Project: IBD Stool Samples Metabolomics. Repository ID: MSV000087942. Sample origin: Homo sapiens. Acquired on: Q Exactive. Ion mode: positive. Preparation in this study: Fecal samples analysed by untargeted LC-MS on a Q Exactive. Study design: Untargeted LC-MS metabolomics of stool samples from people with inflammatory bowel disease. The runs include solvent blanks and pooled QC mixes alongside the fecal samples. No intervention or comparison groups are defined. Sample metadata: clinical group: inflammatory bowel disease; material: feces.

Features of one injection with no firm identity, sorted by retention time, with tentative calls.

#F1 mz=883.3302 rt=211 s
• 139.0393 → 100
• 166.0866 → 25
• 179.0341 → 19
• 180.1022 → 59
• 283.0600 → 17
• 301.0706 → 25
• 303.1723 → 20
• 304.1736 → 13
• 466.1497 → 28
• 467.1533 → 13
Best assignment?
By mass alone: 166.0866 C9H12NO2+, 139.0393 C7H7O3+.

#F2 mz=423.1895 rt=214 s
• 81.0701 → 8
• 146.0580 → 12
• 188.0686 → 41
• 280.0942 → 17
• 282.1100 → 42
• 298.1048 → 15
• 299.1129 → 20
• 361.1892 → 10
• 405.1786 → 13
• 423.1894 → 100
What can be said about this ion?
Tentative composition C22H28N2NaO5+. This ion alone may not settle the call.
Fragment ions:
- 81.0701 C6H9+
- 146.0580 C7H9NNaO+
- 188.0686 C9H11NNaO2+
- 280.0942 C15H15NNaO3+
- 282.1100 C15H17NNaO3+
- 298.1048 C15H17NNaO4+
- 299.1129 C15H18NNaO4+•
- 361.1892 C21H26N2NaO2+
- 405.1786 C22H26N2NaO4+
- 423.1894 C22H28N2NaO5+ (precursor)

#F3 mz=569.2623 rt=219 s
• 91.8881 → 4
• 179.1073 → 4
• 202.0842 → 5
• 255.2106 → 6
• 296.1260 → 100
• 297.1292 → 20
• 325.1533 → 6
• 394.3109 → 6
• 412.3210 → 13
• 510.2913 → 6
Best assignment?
Tentative composition C32H38N2NaO6+. This ion alone may not settle the call.
Fragment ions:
- 202.0842 C10H13NNaO2+
- 255.2106 C19H27+
- 296.1260 C16H19NNaO3+
- 325.1533 C17H22N2NaO3+

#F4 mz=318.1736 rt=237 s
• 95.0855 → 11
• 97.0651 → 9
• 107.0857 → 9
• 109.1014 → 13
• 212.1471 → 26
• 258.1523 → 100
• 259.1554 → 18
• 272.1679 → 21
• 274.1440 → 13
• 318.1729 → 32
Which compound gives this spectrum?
Neutral losses: CH2O2 to 272.1679, C2H4O2 to 258.1523. Tentative formulas, best first: C15H28NO4S+ 0.84. Top candidate: [M+H]+ of C15H27NO4S. Under C15H28NO4S+: fragment formulas: 272.1679 C14H26NO2S+, 258.1523 C13H24NO2S+, 212.1471 C12H22NS+, 109.1014 C8H13+, 107.0857 C8H11+, 97.0651 C6H9O+, 95.0855 C7H11+.

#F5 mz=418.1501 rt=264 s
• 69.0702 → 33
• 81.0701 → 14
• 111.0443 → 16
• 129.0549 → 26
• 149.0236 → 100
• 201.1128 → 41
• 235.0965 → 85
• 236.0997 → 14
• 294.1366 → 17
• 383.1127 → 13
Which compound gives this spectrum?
[M+NH4]+ of C21H20O8; a weak lead is CC(C)(COC(=O)c1ccc(C(=O)O)cc1)COC(=O)c1ccc(C(=O)O)cc1 or something close to it.
Fragment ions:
- 69.0702 C5H9+
- 81.0701 C6H9+
- 111.0443 C6H7O2+
- 129.0549 C6H9O3+
- 149.0236 C8H5O3+
- 201.1128 C10H17O4+
- 235.0965 C13H15O4+
- 383.1127 C21H19O7+
Possible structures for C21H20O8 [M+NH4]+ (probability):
- CC(C)(COC(=O)c1ccc(C(=O)O)cc1)COC(=O)c1ccc(C(=O)O)cc1: 0.30
- CC(C)(COC(=O)c1cccc(C(=O)O)c1)COC(=O)c1cccc(C(=O)O)c1: 0.15
- CC(C)(COC(=O)c1ccccc1C(=O)O)COC(=O)c1ccccc1C(=O)O: 0.08
- 4-[5-(4-carboxybenzoyl)oxypentoxycarbonyl]benzoic acid, O=C(O)c1ccc(C(=O)OCCCCCOC(=O)c2ccc(C(=O)O)cc2)cc1: 0.05
- not listed: 0.42

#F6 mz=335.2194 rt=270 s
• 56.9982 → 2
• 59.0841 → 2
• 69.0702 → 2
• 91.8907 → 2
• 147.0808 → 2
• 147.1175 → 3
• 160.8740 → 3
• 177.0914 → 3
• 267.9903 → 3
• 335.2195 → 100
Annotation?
Tentative composition C18H32NaO4+.

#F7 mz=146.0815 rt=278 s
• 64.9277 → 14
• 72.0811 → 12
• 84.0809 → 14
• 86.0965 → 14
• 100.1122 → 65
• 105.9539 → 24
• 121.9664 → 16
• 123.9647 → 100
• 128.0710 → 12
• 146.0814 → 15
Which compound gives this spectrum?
Tentative composition C6H12NO3+. Some main peaks are unassigned, so the spectrum may be mixed.

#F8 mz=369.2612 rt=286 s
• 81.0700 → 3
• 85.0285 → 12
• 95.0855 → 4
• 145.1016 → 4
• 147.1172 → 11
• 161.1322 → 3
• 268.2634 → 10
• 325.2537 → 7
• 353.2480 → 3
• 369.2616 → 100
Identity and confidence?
Tentative composition C19H38NaO5+. This ion alone may not settle the call.
Fragment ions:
- 81.0700 C6H9+
- 85.0285 C4H5O2+
- 95.0855 C7H11+
- 145.1016 C11H13+
- 147.1172 C11H15+
- 161.1322 C12H17+
- 369.2616 C19H38NaO5+ (precursor)

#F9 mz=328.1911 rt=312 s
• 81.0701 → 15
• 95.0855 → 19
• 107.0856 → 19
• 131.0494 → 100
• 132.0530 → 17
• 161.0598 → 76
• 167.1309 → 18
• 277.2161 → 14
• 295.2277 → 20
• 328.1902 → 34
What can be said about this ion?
Tentative composition C20H26NO3+.
Fragment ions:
- 81.0701 C6H9+
- 95.0855 C7H11+
- 107.0856 C8H11+
- 131.0494 C9H7O+
- 161.0598 C10H9O2+
- 328.1902 C20H26NO3+ (precursor)

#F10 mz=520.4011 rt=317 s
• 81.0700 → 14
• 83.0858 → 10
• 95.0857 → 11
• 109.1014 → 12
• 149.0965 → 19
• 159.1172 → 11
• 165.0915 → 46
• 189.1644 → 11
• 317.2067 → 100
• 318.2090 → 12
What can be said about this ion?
By mass alone: 165.0915 C10H13O2+, 159.1172 C12H15+, 149.0965 C10H13O+, 109.1014 C8H13+, 95.0857 C7H11+, 83.0858 C6H11+, 81.0700 C6H9+.

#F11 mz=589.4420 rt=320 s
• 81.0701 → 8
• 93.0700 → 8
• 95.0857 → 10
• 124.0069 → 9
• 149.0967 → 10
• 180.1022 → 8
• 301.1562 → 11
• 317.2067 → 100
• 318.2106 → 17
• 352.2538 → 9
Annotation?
By mass alone: 149.0967 C10H13O+, 95.0857 C7H11+, 93.0700 C7H9+, 81.0701 C6H9+. Tentative formulas, best first: C31H61N2O8+ 0.26.

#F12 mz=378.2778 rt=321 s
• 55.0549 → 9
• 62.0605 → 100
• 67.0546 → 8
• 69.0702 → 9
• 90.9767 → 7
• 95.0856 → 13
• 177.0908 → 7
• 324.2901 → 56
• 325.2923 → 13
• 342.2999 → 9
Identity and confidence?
Tentative composition C20H41ClNO3+.
Fragment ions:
- 55.0549 C4H7+
- 62.0605 C2H8NO+
- 67.0546 C5H7+
- 69.0702 C5H9+
- 95.0856 C7H11+
- 324.2901 C20H38NO2+
- 342.2999 C20H40NO3+
Possible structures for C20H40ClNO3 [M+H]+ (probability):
- CCCCCCCCC(O)C(Cl)CCCCCCCC(=O)NCCO (in silico): 0.06
- CCCCCCCCC(Cl)C(O)CCCCCCCC(=O)NCCO (in silico): 0.05
- CCCCCCC(O)C(Cl)CCCCCCCCCC(=O)NCCO (in silico): 0.04
- not listed: 0.85

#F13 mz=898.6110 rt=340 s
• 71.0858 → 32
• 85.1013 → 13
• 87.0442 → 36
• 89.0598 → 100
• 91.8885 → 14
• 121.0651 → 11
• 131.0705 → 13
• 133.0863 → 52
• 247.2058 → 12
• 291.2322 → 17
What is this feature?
[M+NH4]+ of C45H84O16; a weak lead is CCCCCCCCCc1ccc(OCCOCCOCCOCCOCCOCCOCCOCCOCCOCCOCCOCCOCCOCCOCCO)cc1 or something close to it.
Fragment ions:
- 71.0858 C5H11+
- 85.1013 C6H13+
- 87.0442 C4H7O2+
- 89.0598 C4H9O2+
- 121.0651 C8H9O+
- 131.0705 C6H11O3+
- 133.0863 C6H13O3+
- 247.2058 C17H27O+
- 291.2322 C19H31O2+
Possible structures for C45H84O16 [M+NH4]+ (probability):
- CCCCCCCCCc1ccc(OCCOCCOCCOCCOCCOCCOCCOCCOCCOCCOCCOCCOCCOCCOCCO)cc1: 0.38
- CCCCCCCCCc1ccccc1OCCOCCOCCOCCOCCOCCOCCOCCOCCOCCOCCOCCOCCOCCOCCO: 0.06
- CCC(C)CCC(CC)c1ccc(OCCOCCOCCOCCOCCOCCOCCOCCOCCOCCOCCOCCOCCOCCOCCO)cc1: 0.04
- CCCCCCC(C)(C)c1ccc(OCCOCCOCCOCCOCCOCCOCCOCCOCCOCCOCCOCCOCCOCCOCCO)cc1: 0.04
- CCCCCC(C)(CC)c1ccc(OCCOCCOCCOCCOCCOCCOCCOCCOCCOCCOCCOCCOCCOCCOCCO)cc1: 0.03
- not listed: 0.45

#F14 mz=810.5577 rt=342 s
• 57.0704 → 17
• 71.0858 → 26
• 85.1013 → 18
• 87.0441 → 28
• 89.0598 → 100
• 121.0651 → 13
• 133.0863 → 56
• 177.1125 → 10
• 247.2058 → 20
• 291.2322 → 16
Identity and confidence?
[M+NH4]+ of C41H76O14; a weak lead is CCCCCCCCCc1ccc(OCCOCCOCCOCCOCCOCCOCCOCCOCCOCCOCCOCCOCCO)cc1 or something close to it.
Fragment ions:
- 57.0704 C4H9+
- 71.0858 C5H11+
- 85.1013 C6H13+
- 87.0441 C4H7O2+
- 89.0598 C4H9O2+
- 121.0651 C8H9O+
- 133.0863 C6H13O3+
- 177.1125 C8H17O4+
- 247.2058 C17H27O+
- 291.2322 C19H31O2+
Possible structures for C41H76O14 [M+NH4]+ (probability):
- CCCCCCCCCc1ccc(OCCOCCOCCOCCOCCOCCOCCOCCOCCOCCOCCOCCOCCO)cc1: 0.23
- CCCCCCC(C)(C)c1ccc(OCCOCCOCCOCCOCCOCCOCCOCCOCCOCCOCCOCCOCCO)cc1: 0.05
- CCC(C)CCC(CC)c1ccc(OCCOCCOCCOCCOCCOCCOCCOCCOCCOCCOCCOCCOCCO)cc1: 0.05
- CCCCCC(C)(CC)c1ccc(OCCOCCOCCOCCOCCOCCOCCOCCOCCOCCOCCOCCOCCO)cc1: 0.03
- not listed: 0.64

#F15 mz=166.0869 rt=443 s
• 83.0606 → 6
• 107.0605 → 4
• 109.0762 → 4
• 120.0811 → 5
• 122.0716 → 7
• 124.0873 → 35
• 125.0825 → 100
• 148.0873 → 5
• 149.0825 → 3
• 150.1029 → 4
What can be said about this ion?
By mass alone: 125.0825 C5H9N4+, 124.0873 C6H10N3+, 122.0716 C6H8N3+, 120.0811 C8H10N+.

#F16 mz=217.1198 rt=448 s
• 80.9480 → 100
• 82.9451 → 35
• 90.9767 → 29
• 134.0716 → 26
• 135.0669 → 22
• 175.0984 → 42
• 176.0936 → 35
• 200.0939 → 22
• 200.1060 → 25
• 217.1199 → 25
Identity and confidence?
Tentative composition C10H13N6+. The call may need more than this one scan.
Fragment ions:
- 134.0716 C7H8N3+
- 135.0669 C6H7N4+
- 175.0984 C9H11N4+
- 176.0936 C8H10N5+
- 200.0939 C10H10N5+
- 217.1199 C10H13N6+ (precursor)

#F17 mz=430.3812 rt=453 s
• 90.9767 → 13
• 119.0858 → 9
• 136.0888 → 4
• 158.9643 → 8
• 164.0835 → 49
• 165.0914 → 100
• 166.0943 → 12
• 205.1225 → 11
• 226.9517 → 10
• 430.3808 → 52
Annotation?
By mass alone: 165.0914 C10H13O2+, 119.0858 C9H11+.
